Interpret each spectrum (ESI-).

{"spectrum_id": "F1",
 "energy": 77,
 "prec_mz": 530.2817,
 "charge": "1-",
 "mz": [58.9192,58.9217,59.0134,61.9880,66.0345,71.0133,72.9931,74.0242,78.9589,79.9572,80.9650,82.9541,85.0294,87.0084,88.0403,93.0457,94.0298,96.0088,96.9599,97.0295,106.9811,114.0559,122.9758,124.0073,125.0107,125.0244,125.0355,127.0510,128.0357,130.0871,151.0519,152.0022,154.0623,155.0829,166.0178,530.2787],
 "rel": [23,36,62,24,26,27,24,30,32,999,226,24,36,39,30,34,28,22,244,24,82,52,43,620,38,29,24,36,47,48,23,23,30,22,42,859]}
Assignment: By mass alone: 114.0559 C5H8NO2-, 59.0134 C2H3O2-. Formula: undetermined. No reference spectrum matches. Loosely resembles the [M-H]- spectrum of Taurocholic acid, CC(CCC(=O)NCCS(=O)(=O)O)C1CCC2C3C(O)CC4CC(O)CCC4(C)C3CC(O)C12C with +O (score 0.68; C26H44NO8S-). Retention time: 5.6 min.

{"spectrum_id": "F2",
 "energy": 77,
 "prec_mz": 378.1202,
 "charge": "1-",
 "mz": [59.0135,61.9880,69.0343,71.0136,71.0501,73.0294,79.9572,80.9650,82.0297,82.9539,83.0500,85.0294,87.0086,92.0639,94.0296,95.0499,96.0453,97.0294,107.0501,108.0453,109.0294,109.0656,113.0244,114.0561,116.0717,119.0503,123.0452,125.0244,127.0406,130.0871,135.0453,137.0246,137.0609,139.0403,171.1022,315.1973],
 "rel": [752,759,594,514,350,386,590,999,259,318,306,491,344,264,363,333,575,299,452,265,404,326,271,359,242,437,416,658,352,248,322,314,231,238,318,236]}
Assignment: By mass alone: 171.1022 C9H15O3-, 139.0403 C7H7O3-, 137.0609 C8H9O2-, 130.0871 C6H12NO2-, 125.0244 C6H5O3-, 123.0452 C7H7O2-, 116.0717 C5H10NO2-, 114.0561 C5H8NO2-, 113.0244 C5H5O3-, 109.0656 C7H9O-, 109.0294 C6H5O2-, 108.0453 C6H6NO-, 107.0501 C7H7O-, 97.0294 C5H5O2-, 96.0453 C5H6NO-, 95.0499 C6H7O-, 94.0296 C5H4NO-, 87.0086 C3H3O3-, 85.0294 C4H5O2-, 83.0500 C5H7O-, 82.0297 C4H4NO-, 73.0294 C3H5O2-, 71.0501 C4H7O-, 71.0136 C3H3O2-, 69.0343 C4H5O-, 59.0135 C2H3O2-. Possible markers: 113.0244 (hexuronic acid or hexose fragment). Formula: undetermined. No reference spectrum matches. Retention time: 5.6 min.

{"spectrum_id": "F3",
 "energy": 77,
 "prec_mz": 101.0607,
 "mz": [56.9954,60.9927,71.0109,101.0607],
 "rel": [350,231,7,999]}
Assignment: Ion formula probably C5H9O2-. Retention time: 5.6 min.

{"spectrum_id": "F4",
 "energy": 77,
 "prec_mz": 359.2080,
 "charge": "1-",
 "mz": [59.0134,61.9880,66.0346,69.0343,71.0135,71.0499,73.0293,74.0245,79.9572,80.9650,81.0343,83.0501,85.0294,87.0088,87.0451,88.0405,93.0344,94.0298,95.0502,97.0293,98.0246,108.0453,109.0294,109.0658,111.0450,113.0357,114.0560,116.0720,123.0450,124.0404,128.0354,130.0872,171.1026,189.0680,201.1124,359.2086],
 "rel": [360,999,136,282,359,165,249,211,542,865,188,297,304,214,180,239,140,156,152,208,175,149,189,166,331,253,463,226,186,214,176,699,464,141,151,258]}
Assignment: By mass alone: 171.1026 C9H15O3-, 130.0872 C6H12NO2-, 128.0354 C5H6NO3-, 124.0404 C6H6NO2-, 123.0450 C7H7O2-, 116.0720 C5H10NO2-, 114.0560 C5H8NO2-, 113.0357 C4H5N2O2-, 111.0450 C6H7O2-, 109.0658 C7H9O-, 109.0294 C6H5O2-, 108.0453 C6H6NO-, 98.0246 C4H4NO2-, 97.0293 C5H5O2-, 95.0502 C6H7O-, 94.0298 C5H4NO-, 93.0344 C6H5O-, 88.0405 C3H6NO2-, 87.0451 C4H7O2-, 87.0088 C3H3O3-, 85.0294 C4H5O2-, 83.0501 C5H7O-, 81.0343 C5H5O-, 74.0245 C2H4NO2-, 73.0293 C3H5O2-, 71.0499 C4H7O-, 71.0135 C3H3O2-, 69.0343 C4H5O-, 66.0346 C4H4N-, 59.0134 C2H3O2-. Possible markers: 74.0245 (glycinate). Formula: undetermined. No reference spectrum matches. The spectrum may be mixed. Retention time: 5.7 min.

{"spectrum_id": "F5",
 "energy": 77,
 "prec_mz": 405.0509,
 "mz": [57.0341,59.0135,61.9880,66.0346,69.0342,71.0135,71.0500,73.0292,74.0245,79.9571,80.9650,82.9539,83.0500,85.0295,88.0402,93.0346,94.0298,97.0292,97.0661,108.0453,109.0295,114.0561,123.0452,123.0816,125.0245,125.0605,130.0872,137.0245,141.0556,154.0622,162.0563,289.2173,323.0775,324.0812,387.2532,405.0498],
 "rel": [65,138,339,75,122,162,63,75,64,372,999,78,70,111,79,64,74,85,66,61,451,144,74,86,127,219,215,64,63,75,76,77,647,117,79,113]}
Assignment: Tentative formulas, best first: C16H13N4O7S-, score 0.69. If C16H13N4O7S-: main product ions: 323.0775 C16H11N4O4-, 162.0563 C9H8NO2-, 154.0622 C6H8N3O2-, 137.0245 C7H5O3-, 125.0245 C6H5O3-, 123.0452 C7H7O2-, 109.0295 C6H5O2-, 108.0453 C6H6NO-, 97.0292 C5H5O2-, 94.0298 C5H4NO-, 93.0346 C6H5O-, 88.0402 C3H6NO2-, 85.0295 C4H5O2-, 83.0500 C5H7O-, 80.9650 HO3S-, 74.0245 C2H4NO2-, 73.0292 C3H5O2-, 71.0500 C4H7O-, 71.0135 C3H3O2-, 69.0342 C4H5O-, 66.0346 C4H4N-, 59.0135 C2H3O2-, 57.0341 C3H5O-. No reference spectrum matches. The spectrum may be mixed. Retention time: 5.5 min.

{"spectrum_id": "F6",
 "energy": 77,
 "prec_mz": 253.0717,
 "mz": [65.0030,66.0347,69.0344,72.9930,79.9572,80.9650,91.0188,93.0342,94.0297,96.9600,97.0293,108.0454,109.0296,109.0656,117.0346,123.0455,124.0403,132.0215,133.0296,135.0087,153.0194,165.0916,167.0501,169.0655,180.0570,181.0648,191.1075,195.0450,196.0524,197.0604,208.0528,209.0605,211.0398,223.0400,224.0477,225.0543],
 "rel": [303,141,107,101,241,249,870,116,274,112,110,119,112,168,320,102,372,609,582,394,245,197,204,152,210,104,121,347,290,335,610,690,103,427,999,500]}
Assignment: Precursor loses C6H10O5 to 91.0188. By mass alone: 124.0403 C6H6NO2-, 123.0455 C7H7O2-, 109.0656 C7H9O-, 109.0296 C6H5O2-, 108.0454 C6H6NO-, 97.0293 C5H5O2-, 94.0297 C5H4NO-, 93.0342 C6H5O-, 72.9930 C2HO3-, 69.0344 C4H5O-, 66.0347 C4H4N-. Formula: undetermined. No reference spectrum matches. The spectrum may be mixed. Retention time: 5.6 min.

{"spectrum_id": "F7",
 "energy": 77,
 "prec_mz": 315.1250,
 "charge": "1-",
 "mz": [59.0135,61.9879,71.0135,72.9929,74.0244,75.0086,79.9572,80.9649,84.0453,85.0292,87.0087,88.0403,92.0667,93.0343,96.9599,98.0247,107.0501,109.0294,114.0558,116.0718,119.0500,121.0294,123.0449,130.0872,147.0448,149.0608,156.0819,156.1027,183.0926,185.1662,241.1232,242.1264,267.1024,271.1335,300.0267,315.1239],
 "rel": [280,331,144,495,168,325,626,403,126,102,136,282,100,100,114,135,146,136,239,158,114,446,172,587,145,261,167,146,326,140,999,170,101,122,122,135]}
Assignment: Precursor loses C2H2O3 to 241.1232. By mass alone: 156.0819 C11H10N-, 123.0449 C7H7O2-, 116.0718 C5H10NO2-, 114.0558 C5H8NO2-, 109.0294 C6H5O2-, 107.0501 C7H7O-, 98.0247 C4H4NO2-, 93.0343 C6H5O-, 88.0403 C3H6NO2-, 87.0087 C3H3O3-, 85.0292 C4H5O2-, 84.0453 C4H6NO-, 75.0086 C2H3O3-, 74.0244 C2H4NO2-, 72.9929 C2HO3-, 71.0135 C3H3O2-, 59.0135 C2H3O2-. Possible markers: 74.0244 (glycinate). Formula: undetermined. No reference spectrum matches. The spectrum may be mixed. Retention time: 5.8 min.

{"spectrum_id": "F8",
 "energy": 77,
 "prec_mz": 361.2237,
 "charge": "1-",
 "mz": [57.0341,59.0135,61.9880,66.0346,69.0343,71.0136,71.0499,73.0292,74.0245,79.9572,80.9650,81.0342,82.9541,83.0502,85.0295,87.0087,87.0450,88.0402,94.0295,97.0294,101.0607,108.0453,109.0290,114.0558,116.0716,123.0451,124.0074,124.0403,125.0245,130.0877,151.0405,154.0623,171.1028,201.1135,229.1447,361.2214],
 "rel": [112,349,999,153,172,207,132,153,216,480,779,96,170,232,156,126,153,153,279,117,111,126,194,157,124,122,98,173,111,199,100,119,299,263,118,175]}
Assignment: Ion formula probably C18H33O7-. This ion alone may not settle the call. Much of the strong signal is not assigned to this ion. The spectrum may be mixed. Retention time: 5.7 min.

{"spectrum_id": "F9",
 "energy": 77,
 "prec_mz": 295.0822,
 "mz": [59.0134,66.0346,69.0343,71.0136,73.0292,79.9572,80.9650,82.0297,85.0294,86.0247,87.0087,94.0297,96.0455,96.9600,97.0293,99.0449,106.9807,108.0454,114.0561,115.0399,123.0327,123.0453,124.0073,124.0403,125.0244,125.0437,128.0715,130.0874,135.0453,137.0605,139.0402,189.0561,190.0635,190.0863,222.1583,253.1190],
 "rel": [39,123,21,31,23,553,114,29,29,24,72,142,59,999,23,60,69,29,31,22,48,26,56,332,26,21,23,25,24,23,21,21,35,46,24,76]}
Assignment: By mass alone: 124.0403 C6H6NO2-, 99.0449 C5H7O2-, 96.0455 C5H6NO-, 94.0297 C5H4NO-, 87.0087 C3H3O3-, 66.0346 C4H4N-. Formula: undetermined. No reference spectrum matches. The spectrum may be mixed. Retention time: 5.8 min.

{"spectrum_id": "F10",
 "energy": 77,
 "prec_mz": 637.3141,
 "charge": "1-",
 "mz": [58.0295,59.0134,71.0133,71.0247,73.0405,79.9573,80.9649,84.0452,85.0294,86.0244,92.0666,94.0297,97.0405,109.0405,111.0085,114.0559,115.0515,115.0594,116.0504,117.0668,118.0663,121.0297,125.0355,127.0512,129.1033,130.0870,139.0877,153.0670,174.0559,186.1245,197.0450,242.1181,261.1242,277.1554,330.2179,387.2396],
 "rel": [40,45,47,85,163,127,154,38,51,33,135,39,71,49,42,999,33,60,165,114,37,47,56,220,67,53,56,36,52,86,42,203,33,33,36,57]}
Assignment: By mass alone: 139.0877 C7H11N2O-, 130.0870 C6H12NO2-, 129.1033 C6H13N2O-, 127.0512 C5H7N2O2-, 125.0355 C5H5N2O2-, 117.0668 C4H9N2O2-, 116.0504 C8H6N-, 114.0559 C5H8NO2-, 97.0405 C4H5N2O-, 85.0294 C4H5O2-, 73.0405 C2H5N2O-, 71.0247 C2H3N2O-. Formula: undetermined. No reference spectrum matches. Retention time: 5.6 min.

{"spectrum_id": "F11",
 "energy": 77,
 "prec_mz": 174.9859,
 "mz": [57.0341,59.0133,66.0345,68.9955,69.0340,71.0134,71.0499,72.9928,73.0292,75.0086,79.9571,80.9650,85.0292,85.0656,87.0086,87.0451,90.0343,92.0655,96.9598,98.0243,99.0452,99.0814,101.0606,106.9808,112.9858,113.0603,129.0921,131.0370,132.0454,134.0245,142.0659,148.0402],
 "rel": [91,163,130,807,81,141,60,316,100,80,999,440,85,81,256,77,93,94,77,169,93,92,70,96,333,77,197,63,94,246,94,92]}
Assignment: By mass alone: 75.0086 C2H3O3-, 72.9928 C2HO3-. Formula: undetermined. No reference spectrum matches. Retention time: 5.5 min.

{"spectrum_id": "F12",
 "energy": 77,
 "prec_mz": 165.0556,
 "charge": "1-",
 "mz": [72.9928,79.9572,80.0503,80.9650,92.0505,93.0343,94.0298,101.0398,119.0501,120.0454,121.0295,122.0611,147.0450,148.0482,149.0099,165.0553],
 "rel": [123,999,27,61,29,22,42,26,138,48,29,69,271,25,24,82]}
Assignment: Composition C9H9O3-; not identified further. Much of the strong signal is not assigned to this ion. Retention time: 5.5 min.

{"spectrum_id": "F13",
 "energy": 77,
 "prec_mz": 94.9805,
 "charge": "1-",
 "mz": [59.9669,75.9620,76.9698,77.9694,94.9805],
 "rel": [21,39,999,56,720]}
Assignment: Likely inorganic or metal-containing ion. A better scan would help confirm this. Confidence 0.78. Retention time: 5.6 min.

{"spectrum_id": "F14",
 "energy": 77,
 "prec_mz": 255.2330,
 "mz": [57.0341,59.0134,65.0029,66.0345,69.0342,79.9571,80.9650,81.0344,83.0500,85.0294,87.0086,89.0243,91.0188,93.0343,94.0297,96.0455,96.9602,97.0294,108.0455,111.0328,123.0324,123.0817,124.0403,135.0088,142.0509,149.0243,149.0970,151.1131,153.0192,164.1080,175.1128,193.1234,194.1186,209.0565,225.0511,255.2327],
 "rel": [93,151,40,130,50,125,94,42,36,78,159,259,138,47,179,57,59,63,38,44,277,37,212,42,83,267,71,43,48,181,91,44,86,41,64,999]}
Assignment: Ion formula probably C16H31O2-. Retention time: 5.6 min.

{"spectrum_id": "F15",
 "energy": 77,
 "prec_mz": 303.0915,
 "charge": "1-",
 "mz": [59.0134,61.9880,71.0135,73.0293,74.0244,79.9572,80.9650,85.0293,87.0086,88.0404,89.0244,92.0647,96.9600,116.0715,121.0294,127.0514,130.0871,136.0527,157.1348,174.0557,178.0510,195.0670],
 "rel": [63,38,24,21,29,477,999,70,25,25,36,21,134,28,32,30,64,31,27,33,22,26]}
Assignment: By mass alone: 85.0293 C4H5O2-, 59.0134 C2H3O2-. Formula: undetermined. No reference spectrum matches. The spectrum may be mixed. Retention time: 5.6 min.

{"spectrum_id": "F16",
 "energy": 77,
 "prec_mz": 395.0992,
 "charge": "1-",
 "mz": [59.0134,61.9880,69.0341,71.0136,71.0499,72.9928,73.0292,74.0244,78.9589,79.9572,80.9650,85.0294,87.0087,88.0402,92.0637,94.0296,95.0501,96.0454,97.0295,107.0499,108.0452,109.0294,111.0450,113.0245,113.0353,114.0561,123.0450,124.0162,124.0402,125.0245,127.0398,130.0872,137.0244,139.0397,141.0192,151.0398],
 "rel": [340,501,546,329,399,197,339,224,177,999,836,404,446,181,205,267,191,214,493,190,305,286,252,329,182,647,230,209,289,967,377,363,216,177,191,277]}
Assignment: Tentative formulas, best first: C11H19N6O8S-, score 0.75. If C11H19N6O8S-: fragment formulas: 141.0192 C6H5O4-, 139.0397 C7H7O3-, 137.0244 C7H5O3-, 130.0872 C6H12NO2-, 127.0398 C6H7O3-, 125.0245 C6H5O3-, 124.0402 C6H6NO2-, 123.0450 C7H7O2-, 114.0561 C5H8NO2-, 113.0353 C4H5N2O2-, 113.0245 C5H5O3-, 111.0450 C6H7O2-, 109.0294 C6H5O2-, 108.0452 C6H6NO-, 107.0499 C7H7O-, 97.0295 C5H5O2-, 96.0454 C5H6NO-, 95.0501 C6H7O-, 94.0296 C5H4NO-, 88.0402 C3H6NO2-, 87.0087 C3H3O3-, 85.0294 C4H5O2-, 80.9650 HO3S-, 74.0244 C2H4NO2-, 73.0292 C3H5O2-, 72.9928 C2HO3-, 71.0499 C4H7O-, 71.0136 C3H3O2-, 69.0341 C4H5O-, 59.0134 C2H3O2-. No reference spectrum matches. Retention time: 5.5 min.

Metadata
Organism listed for the study: Mus musculus
Acquired on: Thermo Q Exactive Orbitrap
Run details: chromatography: HILIC; Merck SeQuant ZIC-pHILIC (150 x 2.1mm,5um); material: Feces
Project: Human to mouse microbiota transfer model demonstrates disease-modifying effects of the short-chain fatty acid biotherapy modified microbiota
Repository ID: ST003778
